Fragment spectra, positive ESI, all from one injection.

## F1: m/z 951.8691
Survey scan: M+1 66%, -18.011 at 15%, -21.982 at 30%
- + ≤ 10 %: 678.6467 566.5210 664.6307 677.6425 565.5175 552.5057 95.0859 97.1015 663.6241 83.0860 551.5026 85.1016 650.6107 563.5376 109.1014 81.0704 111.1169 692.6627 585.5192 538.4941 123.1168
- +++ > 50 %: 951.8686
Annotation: Ion formula probably C61H116NaO5+. Another ion of the same compound would help confirm this. It comes off at 1114 s. Collision energy 25.

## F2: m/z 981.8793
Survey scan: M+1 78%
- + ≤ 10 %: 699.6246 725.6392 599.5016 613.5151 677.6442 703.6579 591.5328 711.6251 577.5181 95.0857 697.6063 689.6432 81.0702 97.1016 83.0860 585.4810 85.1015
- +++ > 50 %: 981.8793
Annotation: C62H118NaO6+; most likely C62H118O6 as [M+Na]+. No structure assigned. Likely class: Glycerolipids. It comes off at 1115 s. Collision energy 25.
Peak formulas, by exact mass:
- 981.8793 C62H118NaO6+ precursor
- 711.6251 C45H84NaO4+
- 703.6579 C44H88NaO4+
- 699.6246 C44H84NaO4+
- 613.5151 C38H70NaO4+
- 599.5016 C37H68NaO4+
- 591.5328 C36H72NaO4+
- 97.1016 C7H13+
- 95.0857 C7H11+
- 85.1015 C6H13+
- 83.0860 C6H11+
- 81.0702 C6H9+

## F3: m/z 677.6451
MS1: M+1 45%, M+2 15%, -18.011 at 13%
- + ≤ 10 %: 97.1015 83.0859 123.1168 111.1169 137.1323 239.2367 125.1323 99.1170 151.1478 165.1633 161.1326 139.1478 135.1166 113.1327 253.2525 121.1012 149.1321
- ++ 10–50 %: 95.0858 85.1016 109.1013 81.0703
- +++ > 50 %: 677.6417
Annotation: Ranked ion formulas (unconfirmed): C44H85O4+, score 0.51. If right, neutral C44H84O4, [M+H]+. If C44H85O4+: fragments: 253.2525 C17H33O+, 239.2367 C16H31O+, 165.1633 C12H21+, 161.1326 C12H17+, 151.1478 C11H19+, 149.1321 C11H17+, 139.1478 C10H19+, 137.1323 C10H17+, 135.1166 C10H15+, 125.1323 C9H17+, 123.1168 C9H15+, 121.1012 C9H13+, 113.1327 C8H17+, 111.1169 C8H15+, 109.1013 C8H13+, 99.1170 C7H15+, 97.1015 C7H13+, 95.0858 C7H11+, 85.1016 C6H13+, 83.0859 C6H11+, 81.0703 C6H9+. It comes off at 1115 s. Collision energy 25.

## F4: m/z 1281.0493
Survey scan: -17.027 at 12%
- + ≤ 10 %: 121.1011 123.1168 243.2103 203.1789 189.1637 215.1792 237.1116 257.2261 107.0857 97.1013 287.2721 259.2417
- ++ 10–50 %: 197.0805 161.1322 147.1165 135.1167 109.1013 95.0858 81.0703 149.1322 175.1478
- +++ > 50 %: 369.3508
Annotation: By mass alone: 161.1322 C12H17+, 149.1322 C11H17+, 147.1165 C11H15+, 135.1167 C10H15+, 123.1168 C9H15+, 121.1011 C9H13+, 109.1013 C8H13+, 107.0857 C8H11+, 97.1013 C7H13+, 95.0858 C7H11+, 81.0703 C6H9+. It comes off at 1115 s. Collision energy 25.

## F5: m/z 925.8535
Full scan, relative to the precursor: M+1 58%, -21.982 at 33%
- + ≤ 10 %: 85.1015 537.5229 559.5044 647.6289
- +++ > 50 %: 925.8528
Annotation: Ion formula probably C59H114NaO5+. It comes off at 1116 s. Collision energy 25.
Peak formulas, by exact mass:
- 925.8528 C59H114NaO5+ precursor
- 537.5229 C35H69O3+
- 85.1015 C6H13+

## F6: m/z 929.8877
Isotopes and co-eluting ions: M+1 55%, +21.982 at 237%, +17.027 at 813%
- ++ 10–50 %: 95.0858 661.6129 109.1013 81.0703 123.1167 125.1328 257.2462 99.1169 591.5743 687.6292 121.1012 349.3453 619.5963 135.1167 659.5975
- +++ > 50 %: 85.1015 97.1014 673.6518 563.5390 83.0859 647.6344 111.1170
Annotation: C61H117O5+; most likely C61H116O5 as [M+H]+. No structure assigned. It comes off at 1116 s. Collision energy 25.
Peak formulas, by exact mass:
- 687.6292 C45H83O4+
- 673.6518 C45H85O3+
- 661.6129 C43H81O4+
- 659.5975 C43H79O4+
- 647.6344 C43H83O3+
- 563.5390 C37H71O3+
- 135.1167 C10H15+
- 125.1328 C9H17+
- 123.1167 C9H15+
- 121.1012 C9H13+
- 111.1170 C8H15+
- 109.1013 C8H13+
- 99.1169 C7H15+
- 97.1014 C7H13+
- 95.0858 C7H11+
- 85.1015 C6H13+
- 83.0859 C6H11+
- 81.0703 C6H9+

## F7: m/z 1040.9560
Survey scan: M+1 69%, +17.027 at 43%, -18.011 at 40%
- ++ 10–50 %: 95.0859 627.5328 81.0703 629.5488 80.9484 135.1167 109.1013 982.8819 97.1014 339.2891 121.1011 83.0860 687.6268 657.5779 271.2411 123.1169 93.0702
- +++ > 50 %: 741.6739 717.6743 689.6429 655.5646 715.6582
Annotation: Ion formula probably C67H126NO6+. Likely class: Glycerolipids. It comes off at 1116 s. Collision energy 25.
Peak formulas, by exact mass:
- 982.8819 C63H116NO6+
- 741.6739 C49H89O4+
- 717.6743 C47H89O4+
- 715.6582 C47H87O4+
- 689.6429 C45H85O4+
- 655.5646 C43H75O4+
- 629.5488 C41H73O4+
- 339.2891 C21H39O3+
- 135.1167 C10H15+
- 123.1169 C9H15+
- 121.1011 C9H13+
- 109.1013 C8H13+
- 97.1014 C7H13+
- 95.0859 C7H11+
- 93.0702 C7H9+
- 83.0860 C6H11+
- 81.0703 C6H9+

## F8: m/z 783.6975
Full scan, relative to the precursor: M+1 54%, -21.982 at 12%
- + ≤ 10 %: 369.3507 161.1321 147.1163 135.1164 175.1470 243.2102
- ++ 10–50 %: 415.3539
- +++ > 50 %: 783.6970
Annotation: Tentatively the lipid CE 26:2 (C53H92O2, [M+Na]+). Another ion of the same compound would help confirm this. It comes off at 1117 s. Collision energy 25.
Peak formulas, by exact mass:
- 783.6970 C53H92NaO2+ precursor
- 415.3539 C26H48NaO2+

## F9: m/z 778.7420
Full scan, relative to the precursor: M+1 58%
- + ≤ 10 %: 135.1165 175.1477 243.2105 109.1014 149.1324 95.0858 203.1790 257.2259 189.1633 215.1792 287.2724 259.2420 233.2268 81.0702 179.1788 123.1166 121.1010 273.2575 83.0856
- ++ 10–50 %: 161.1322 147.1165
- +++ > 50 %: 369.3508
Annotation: Tentatively the lipid CE 26:2 (C53H92O2, [M+NH4]+). It comes off at 1117 s. Collision energy 25.
Peak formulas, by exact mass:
- 369.3508 C27H45+
- 257.2259 C19H29+
- 243.2105 C18H27+
- 203.1790 C15H23+
- 175.1477 C13H19+
- 161.1322 C12H17+
- 149.1324 C11H17+
- 147.1165 C11H15+
- 135.1165 C10H15+
- 109.1014 C8H13+
- 95.0858 C7H11+

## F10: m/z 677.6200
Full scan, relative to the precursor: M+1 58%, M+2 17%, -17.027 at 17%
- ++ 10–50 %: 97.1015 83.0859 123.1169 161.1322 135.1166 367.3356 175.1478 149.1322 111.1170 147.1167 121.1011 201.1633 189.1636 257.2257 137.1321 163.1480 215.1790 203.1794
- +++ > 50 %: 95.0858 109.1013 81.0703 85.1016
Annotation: Ranked ion formulas (unconfirmed): C47H81O2+, score 0.63; C42H81N2O4+, score 0.12. If C47H81O2+: main product ions: 367.3356 C27H43+, 257.2257 C19H29+, 215.1790 C16H23+, 203.1794 C15H23+, 201.1633 C15H21+, 189.1636 C14H21+, 175.1478 C13H19+, 163.1480 C12H19+, 161.1322 C12H17+, 149.1322 C11H17+, 147.1167 C11H15+, 137.1321 C10H17+, 135.1166 C10H15+, 123.1169 C9H15+, 121.1011 C9H13+, 111.1170 C8H15+, 109.1013 C8H13+, 97.1015 C7H13+, 95.0858 C7H11+, 85.1016 C6H13+, 83.0859 C6H11+, 81.0703 C6H9+. It comes off at 1117 s. Collision energy 25.

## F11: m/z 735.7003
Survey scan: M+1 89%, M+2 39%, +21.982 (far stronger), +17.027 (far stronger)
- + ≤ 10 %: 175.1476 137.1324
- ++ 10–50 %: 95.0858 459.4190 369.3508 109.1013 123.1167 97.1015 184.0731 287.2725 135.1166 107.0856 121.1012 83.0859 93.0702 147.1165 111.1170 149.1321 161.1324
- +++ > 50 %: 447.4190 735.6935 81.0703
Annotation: Ranked ion formulas (unconfirmed): C51H91O2+, score 0.87. If right, neutral C51H90O2, [M+H]+. If C51H91O2+: peaks explained: 459.4190 C31H55O2+, 447.4190 C30H55O2+, 369.3508 C27H45+, 175.1476 C13H19+, 161.1324 C12H17+, 149.1321 C11H17+, 147.1165 C11H15+, 137.1324 C10H17+, 135.1166 C10H15+, 123.1167 C9H15+, 121.1012 C9H13+, 111.1170 C8H15+, 109.1013 C8H13+, 107.0856 C8H11+, 97.1015 C7H13+, 95.0858 C7H11+, 93.0702 C7H9+, 83.0859 C6H11+, 81.0703 C6H9+. It comes off at 1118 s. Collision energy 25.

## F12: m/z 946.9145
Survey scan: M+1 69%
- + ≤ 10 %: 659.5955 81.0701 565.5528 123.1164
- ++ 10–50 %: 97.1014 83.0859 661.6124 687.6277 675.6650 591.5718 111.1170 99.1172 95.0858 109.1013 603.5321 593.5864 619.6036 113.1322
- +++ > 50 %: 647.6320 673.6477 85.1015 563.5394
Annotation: The ion is C61H120NO5+. Likely class: Glycerolipids. It comes off at 1118 s. Collision energy 25.
Peak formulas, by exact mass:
- 675.6650 C45H87O3+
- 673.6477 C45H85O3+
- 661.6124 C43H81O4+
- 619.6036 C41H79O3+
- 593.5864 C39H77O3+
- 591.5718 C39H75O3+
- 563.5394 C37H71O3+
- 123.1164 C9H15+
- 113.1322 C8H17+
- 111.1170 C8H15+
- 109.1013 C8H13+
- 99.1172 C7H15+
- 97.1014 C7H13+
- 95.0858 C7H11+
- 85.1015 C6H13+
- 83.0859 C6H11+
- 81.0701 C6H9+

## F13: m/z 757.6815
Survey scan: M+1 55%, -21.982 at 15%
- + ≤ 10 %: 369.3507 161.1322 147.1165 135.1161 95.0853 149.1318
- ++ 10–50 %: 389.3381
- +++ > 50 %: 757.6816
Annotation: Tentatively the lipid CE 24:1 (C51H90O2, [M+Na]+). It comes off at 1118 s. Collision energy 25.
Peak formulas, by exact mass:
- 757.6816 C51H90NaO2+ precursor
- 389.3381 C24H46NaO2+

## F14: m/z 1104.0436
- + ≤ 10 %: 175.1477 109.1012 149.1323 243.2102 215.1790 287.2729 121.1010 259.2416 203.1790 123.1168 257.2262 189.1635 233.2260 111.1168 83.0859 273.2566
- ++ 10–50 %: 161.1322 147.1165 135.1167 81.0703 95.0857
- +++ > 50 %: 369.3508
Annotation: By mass alone: 161.1322 C12H17+, 149.1323 C11H17+, 147.1165 C11H15+, 135.1167 C10H15+, 123.1168 C9H15+, 121.1010 C9H13+, 109.1012 C8H13+, 95.0857 C7H11+, 81.0703 C6H9+. It comes off at 1118 s. Collision energy 25.

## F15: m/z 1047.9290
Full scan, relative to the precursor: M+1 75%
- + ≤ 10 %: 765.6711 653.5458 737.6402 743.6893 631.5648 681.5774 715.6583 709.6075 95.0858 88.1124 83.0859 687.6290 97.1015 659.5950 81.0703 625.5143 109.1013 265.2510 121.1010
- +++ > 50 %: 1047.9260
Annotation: Ion formula probably C67H124NaO6+. Another ion of the same compound would help confirm this. It comes off at 1119 s. Collision energy 25.
Peak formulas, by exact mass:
- 1047.9260 C67H124NaO6+ precursor
- 743.6893 C47H92NaO4+
- 737.6402 C47H86NaO4+
- 659.5950 C41H80NaO4+
- 265.2510 C16H34NaO+
- 121.1010 C9H13+
- 109.1013 C8H13+
- 97.1015 C7H13+
- 95.0858 C7H11+
- 83.0859 C6H11+
- 81.0703 C6H9+

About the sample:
Source: Homo sapiens
Instrument: ABI Sciex 6600 TripleTOF
Study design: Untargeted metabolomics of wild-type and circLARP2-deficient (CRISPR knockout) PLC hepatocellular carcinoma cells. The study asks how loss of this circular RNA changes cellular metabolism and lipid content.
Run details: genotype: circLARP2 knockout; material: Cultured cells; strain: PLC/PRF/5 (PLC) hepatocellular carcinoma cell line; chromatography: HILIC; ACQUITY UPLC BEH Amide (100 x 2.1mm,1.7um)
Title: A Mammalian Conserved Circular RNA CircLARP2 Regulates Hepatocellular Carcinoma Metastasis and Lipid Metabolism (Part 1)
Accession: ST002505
